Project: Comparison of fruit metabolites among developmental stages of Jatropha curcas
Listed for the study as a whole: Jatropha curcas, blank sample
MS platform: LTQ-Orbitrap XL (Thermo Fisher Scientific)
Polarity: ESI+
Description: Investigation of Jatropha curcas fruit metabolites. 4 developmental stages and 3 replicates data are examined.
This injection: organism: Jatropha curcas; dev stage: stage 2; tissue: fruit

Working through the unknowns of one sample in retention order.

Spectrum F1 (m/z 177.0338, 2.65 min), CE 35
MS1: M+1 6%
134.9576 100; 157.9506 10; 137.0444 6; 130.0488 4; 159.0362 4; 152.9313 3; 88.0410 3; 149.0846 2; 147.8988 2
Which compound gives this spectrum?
Reads as inorganic or metal-containing ion.

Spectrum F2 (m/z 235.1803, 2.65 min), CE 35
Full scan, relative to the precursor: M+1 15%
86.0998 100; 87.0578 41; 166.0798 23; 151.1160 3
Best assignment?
Ion formula probably C14H23N2O+. Much of the strong signal is not assigned to this ion.

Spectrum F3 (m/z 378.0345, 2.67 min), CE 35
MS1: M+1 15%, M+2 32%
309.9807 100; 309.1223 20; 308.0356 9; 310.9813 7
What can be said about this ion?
Reads as inorganic or metal-containing ion. A better scan would help confirm this.

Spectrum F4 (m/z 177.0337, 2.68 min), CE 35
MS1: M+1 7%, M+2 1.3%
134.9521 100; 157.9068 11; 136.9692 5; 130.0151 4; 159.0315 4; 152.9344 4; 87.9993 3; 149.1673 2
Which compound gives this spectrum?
Reads as inorganic or metal-containing ion.

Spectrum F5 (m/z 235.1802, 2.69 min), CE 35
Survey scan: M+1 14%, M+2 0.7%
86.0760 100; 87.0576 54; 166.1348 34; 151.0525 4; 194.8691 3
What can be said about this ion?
Ion formula probably C14H23N2O+. A better scan would help confirm this. Much of the strong signal is not assigned to this ion.

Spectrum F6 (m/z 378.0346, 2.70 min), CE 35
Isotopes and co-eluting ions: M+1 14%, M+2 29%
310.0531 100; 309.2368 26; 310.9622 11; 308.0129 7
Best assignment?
Reads as inorganic or metal-containing ion. A better scan would help confirm this.

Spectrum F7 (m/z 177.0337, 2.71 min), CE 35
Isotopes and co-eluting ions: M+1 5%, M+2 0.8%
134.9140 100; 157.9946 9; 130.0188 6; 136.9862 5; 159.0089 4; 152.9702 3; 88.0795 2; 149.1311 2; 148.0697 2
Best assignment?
Reads as inorganic or metal-containing ion. A better scan would help confirm this.

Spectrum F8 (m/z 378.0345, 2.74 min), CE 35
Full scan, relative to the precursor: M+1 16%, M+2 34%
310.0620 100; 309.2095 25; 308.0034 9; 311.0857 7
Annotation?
Reads as inorganic or metal-containing ion. A better scan would help confirm this.

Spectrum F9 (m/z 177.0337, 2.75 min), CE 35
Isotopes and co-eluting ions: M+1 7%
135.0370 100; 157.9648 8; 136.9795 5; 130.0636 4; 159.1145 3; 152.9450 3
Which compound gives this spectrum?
Reads as inorganic or metal-containing ion. A better scan would help confirm this.

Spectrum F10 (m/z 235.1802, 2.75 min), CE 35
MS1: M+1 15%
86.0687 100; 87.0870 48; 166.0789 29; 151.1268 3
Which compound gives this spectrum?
Ion formula probably C14H23N2O+. A better scan would help confirm this. Much of the strong signal is not assigned to this ion.

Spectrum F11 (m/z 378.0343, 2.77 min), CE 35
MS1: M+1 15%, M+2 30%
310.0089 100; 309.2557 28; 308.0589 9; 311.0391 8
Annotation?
Reads as inorganic or metal-containing ion. A better scan would help confirm this.

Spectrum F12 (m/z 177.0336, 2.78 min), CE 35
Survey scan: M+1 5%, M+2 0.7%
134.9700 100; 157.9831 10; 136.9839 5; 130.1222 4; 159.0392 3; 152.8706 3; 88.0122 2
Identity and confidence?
Reads as inorganic or metal-containing ion. A better scan would help confirm this.

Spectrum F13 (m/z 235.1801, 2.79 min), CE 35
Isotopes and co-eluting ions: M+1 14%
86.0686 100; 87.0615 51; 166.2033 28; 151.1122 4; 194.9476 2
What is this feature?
Ion formula probably C14H23N2O+. Much of the strong signal is not assigned to this ion.

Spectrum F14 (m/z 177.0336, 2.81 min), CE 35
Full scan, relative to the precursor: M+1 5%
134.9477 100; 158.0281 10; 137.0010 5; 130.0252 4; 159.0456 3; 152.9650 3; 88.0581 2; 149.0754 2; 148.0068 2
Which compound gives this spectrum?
Reads as inorganic or metal-containing ion. A better scan would help confirm this.

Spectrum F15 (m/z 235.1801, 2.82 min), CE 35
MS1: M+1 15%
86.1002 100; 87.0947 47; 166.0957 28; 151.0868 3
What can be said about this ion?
Ion formula probably C14H23N2O+. Much of the strong signal is not assigned to this ion.

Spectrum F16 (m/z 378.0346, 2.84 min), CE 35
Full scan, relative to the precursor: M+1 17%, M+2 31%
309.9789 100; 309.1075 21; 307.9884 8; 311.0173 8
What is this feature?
Reads as inorganic or metal-containing ion.

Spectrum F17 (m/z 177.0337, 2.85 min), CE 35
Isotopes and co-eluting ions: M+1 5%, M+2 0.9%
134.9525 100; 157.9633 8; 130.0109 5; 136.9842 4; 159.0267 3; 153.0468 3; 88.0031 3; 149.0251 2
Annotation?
Reads as inorganic or metal-containing ion.

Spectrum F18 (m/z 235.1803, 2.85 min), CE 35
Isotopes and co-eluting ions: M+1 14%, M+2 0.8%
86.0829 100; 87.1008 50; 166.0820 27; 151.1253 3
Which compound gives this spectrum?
Ion formula probably C14H23N2O+. A better scan would help confirm this.

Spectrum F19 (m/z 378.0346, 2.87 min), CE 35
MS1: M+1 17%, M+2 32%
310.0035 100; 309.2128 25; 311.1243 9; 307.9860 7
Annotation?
Reads as inorganic or metal-containing ion. A better scan would help confirm this.

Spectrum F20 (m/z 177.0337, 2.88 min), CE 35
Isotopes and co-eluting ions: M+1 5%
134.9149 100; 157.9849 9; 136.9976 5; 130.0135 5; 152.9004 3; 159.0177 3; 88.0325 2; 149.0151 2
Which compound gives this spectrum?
Reads as inorganic or metal-containing ion.

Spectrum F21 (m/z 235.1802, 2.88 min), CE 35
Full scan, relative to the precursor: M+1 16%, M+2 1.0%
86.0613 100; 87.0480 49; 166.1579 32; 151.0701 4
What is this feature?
Ion formula probably C14H23N2O+. A better scan would help confirm this.
Peak assignments: 166.1579 = C11H20N+ loss of C3H3NO; 86.0613 = C4H8NO+ loss of C10H15N

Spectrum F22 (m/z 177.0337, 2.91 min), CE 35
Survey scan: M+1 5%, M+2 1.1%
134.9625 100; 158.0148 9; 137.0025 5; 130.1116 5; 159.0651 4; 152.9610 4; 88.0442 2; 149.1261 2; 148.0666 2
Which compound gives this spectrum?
Reads as inorganic or metal-containing ion. A better scan would help confirm this.

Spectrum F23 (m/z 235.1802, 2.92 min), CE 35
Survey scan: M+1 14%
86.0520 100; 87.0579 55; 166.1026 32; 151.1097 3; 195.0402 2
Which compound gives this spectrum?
Ion formula probably C14H23N2O+. A better scan would help confirm this. Much of the strong signal is not assigned to this ion.

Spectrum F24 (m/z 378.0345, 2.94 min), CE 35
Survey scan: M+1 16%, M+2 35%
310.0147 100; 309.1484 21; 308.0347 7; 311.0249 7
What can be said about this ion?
Reads as inorganic or metal-containing ion. A better scan would help confirm this.

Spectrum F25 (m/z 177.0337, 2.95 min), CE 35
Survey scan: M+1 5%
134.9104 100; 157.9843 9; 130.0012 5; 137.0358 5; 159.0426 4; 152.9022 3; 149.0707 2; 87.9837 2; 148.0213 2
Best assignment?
Reads as inorganic or metal-containing ion.

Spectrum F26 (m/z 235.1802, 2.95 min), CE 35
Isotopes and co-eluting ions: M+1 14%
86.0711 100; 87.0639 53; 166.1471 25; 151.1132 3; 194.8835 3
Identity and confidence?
Ion formula probably C14H23N2O+.

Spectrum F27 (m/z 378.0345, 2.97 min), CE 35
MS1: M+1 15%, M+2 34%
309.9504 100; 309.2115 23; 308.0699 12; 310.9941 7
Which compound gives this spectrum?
Reads as inorganic or metal-containing ion. A better scan would help confirm this.

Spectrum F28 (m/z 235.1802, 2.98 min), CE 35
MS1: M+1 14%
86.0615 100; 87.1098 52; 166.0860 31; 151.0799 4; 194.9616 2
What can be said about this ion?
Ion formula probably C14H23N2O+. A better scan would help confirm this.
Peak assignments: 86.0615 = C4H8NO+ loss of C10H15N

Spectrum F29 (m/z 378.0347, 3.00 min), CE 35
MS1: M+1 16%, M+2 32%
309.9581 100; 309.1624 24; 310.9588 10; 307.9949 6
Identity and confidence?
Reads as inorganic or metal-containing ion. A better scan would help confirm this.
